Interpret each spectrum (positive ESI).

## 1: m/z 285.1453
197.092:100[C9H13N2O3+ (C4H8O2 lost)] 241.081:57[C10H13N2O5+ (C3H8 lost)] 136.062:42 285.143:37[C13H21N2O5+ (precursor)] 270.122:24 226.130:23 198.096:9 195.113:9[C10H15N2O2+ (C3H6O3 lost)] 152.060:9 195.075:8[C9H11N2O3+ (C4H10O2 lost)]
Interpretation: Likely Palythene, CC=CNC1=C(OC)C(=NCC(=O)O)CC(O)(CO)C1 (C13H20N2O5, [M+H]+). Likely class: Carboxylic acids and derivatives. RT 0.5 min.
Chance of each structure for C13H20N2O5 [M+H]+: Palythene, CC=CNC1=C(OC)C(=NCC(=O)O)CC(O)(CO)C1, p=86% | not listed, p=14%

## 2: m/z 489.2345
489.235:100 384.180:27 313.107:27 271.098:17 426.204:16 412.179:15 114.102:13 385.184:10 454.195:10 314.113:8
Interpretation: Losses from the precursor: H2O + NH3 to 454.195. Formula: undetermined. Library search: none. RT 3.0 min.

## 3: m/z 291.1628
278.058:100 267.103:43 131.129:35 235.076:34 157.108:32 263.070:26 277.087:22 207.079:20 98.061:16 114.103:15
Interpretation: Fragments with one fitting formula: 131.129 C5H15N4+. Formula: undetermined. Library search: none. RT 3.0 min.

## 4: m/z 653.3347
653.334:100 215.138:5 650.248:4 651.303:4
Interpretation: The ion is C28H54NaO15+. Another ion of the same compound would help confirm this. RT 3.4 min.

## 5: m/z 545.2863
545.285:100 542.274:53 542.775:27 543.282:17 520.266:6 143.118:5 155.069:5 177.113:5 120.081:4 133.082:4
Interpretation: Fragments with one fitting formula: 143.118 C7H15N2O+, 120.081 C8H10N+. Formula: undetermined. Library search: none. RT 3.7 min.

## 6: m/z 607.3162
180.101:100[C10H14NO2+] 303.170:38[C17H23N2O3+] 181.106:11 301.155:8 317.145:7[C12H21N4O6+] 124.075:6[C7H10NO+] 304.176:6 482.229:5 464.215:5[C26H30N3O5+] 299.132:3
Interpretation: C33H43N4O7+; most likely C33H42N4O7 as [M+H]+. No structure assigned. Likely class: Tetrapyrroles and derivatives. RT 4.4 min.

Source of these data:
Sample origin: Homo sapiens
MS platform: impact
Study design: Fecal samples from patients with Crohn's disease or ulcerative colitis who underwent surgery (ileocolonic resection or colectomy) were profiled by untargeted LC-MS/MS. The design allows comparison of the two inflammatory bowel disease groups.
Run details: material: feces; treatment: surgery (ileocolonic resection or colectomy); clinical group: Crohn's disease
Project: SEED Grants - IBD Fecal
Tags: GNPS, IBD, Fecal, Metabolomics
Repository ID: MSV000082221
